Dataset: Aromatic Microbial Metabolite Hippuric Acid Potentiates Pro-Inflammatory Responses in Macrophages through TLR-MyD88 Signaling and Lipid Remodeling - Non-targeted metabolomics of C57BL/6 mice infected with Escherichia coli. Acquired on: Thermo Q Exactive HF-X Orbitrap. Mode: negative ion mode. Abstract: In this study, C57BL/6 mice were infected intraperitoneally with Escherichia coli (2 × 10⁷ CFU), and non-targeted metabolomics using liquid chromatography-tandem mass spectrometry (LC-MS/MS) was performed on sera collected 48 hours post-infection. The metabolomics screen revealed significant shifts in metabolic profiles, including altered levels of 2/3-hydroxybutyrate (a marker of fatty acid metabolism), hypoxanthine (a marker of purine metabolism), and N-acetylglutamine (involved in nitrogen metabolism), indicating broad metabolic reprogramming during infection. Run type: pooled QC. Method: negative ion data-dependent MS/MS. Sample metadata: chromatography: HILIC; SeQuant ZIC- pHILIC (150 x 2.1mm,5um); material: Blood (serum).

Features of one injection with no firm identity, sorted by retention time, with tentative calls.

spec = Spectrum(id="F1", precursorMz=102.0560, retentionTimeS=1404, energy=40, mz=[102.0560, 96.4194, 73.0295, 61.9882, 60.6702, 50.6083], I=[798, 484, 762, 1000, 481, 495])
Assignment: The ion is C4H8NO2-. Much of the strong signal is not assigned to this ion.

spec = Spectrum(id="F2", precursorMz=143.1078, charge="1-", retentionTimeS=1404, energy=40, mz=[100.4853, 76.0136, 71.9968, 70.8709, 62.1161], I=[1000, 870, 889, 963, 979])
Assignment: The ion is C8H15O2-. This scan alone may not settle the call. Much of the strong signal is not assigned to this ion.

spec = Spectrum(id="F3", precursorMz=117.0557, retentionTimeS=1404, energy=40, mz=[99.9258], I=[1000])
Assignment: Best ion formula, uncertain: C5H9O3-. This scan alone may not settle the call. The spectrum may be mixed.

spec = Spectrum(id="F4", precursorMz=112.9857, retentionTimeS=1405, energy=40, mz=[106.4985, 89.7759, 82.9558, 79.2690, 68.9958], I=[54, 41, 43, 43, 1000], label=["", "", "", "", "CF3- (CO2 lost)"])
Assignment: Likely Trifluoroacetic acid, O=C(O)C(F)(F)F (C2HF3O2, [M-H]-). (p = 0.76).
Structure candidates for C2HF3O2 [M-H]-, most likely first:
  Trifluoroacetic acid, O=C(O)C(F)(F)F 0.76
  other 0.24

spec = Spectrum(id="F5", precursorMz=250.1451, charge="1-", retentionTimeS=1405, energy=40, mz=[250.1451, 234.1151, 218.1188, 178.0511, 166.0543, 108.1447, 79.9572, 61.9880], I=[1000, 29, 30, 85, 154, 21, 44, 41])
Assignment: Best ion formula, uncertain: C14H20NO3-.

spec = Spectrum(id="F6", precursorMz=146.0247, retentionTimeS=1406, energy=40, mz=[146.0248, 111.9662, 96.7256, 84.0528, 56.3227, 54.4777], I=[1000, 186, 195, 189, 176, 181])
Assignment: Best ion formula, uncertain: C8H4NO2-. This scan alone may not settle the call.

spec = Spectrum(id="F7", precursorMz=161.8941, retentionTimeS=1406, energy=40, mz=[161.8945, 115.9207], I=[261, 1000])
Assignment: Reads as inorganic or metal-containing ion. (p = 0.80) The spectrum may be mixed.

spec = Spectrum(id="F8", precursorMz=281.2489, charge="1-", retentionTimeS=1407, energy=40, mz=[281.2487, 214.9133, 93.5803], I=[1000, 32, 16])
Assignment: Best ion formula, uncertain: C18H33O2-. This scan alone may not settle the call.

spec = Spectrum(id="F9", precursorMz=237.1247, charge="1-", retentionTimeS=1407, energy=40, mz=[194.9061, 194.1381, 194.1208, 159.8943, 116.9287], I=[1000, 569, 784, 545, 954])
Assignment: Ion C12H17N2O3-, likely [M-H]- of C12H18N2O3; structure open. Much of the strong signal is not assigned to this ion.

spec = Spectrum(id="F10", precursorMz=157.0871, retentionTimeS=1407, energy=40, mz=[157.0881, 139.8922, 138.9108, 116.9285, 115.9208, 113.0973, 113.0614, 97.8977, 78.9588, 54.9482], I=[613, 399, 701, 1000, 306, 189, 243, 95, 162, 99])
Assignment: Ion C8H13O3-, likely [M-H]- of C8H14O3; structure open. The spectrum may be mixed.

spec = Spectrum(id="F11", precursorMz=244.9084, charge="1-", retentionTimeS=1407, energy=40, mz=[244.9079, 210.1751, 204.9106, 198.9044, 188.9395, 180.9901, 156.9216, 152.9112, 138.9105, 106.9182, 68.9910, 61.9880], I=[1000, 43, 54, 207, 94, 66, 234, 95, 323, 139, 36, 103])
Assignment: Reads as inorganic or metal-containing ion. (p = 0.80) The spectrum may be mixed.

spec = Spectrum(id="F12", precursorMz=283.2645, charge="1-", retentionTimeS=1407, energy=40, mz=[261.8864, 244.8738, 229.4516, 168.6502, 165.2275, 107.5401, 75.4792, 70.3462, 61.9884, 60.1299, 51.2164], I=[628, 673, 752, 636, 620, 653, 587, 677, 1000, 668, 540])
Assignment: Best ion formula, uncertain: C18H35O2-. Much of the strong signal is not assigned to this ion.

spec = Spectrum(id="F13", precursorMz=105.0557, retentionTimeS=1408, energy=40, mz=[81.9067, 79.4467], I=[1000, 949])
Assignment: The ion is C4H9O3-. This scan alone may not settle the call. Much of the strong signal is not assigned to this ion.

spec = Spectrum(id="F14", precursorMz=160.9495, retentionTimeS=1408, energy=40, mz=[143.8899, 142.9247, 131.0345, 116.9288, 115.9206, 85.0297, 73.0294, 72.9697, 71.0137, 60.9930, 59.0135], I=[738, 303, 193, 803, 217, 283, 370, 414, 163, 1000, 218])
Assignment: Reads as inorganic or metal-containing ion. (p = 0.80) The spectrum may be mixed.

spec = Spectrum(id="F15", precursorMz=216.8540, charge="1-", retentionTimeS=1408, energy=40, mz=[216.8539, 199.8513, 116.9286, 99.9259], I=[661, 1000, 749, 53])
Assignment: Reads as inorganic or metal-containing ion. (p = 0.80)

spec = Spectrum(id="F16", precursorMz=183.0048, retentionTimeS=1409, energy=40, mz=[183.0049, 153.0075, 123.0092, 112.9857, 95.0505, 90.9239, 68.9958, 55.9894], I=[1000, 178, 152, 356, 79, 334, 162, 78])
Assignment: Best ion formula, uncertain: C6H3N2O5-. This spectrum alone may not be enough to confirm it. The spectrum may be mixed.

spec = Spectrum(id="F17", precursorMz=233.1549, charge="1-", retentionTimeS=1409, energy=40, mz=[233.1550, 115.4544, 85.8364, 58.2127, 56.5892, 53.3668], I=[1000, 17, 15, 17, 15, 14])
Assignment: The ion is C15H21O2-. This scan alone may not settle the call.

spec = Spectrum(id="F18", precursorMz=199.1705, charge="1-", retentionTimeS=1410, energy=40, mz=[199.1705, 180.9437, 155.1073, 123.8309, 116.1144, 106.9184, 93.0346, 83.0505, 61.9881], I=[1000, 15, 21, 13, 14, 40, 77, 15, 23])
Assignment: The ion is C12H23O2-.

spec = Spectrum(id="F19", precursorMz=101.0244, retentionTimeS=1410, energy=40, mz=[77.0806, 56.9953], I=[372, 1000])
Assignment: The ion is C4H5O3-. This scan alone may not settle the call. The spectrum may be mixed.

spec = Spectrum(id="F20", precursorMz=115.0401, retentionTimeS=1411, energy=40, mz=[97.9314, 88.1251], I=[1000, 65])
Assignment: The ion is C5H7O3-. This scan alone may not settle the call. The spectrum may be mixed.

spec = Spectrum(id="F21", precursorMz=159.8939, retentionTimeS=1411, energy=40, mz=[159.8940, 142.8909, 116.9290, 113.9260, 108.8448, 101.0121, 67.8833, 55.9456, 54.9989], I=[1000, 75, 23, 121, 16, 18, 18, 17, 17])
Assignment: Reads as inorganic or metal-containing ion. (p = 0.80)

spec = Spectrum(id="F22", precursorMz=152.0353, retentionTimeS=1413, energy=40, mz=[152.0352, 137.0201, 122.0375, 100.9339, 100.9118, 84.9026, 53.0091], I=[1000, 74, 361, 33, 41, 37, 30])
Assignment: Ion C7H6NO3-, likely [M-H]- of C7H7NO3; structure open.
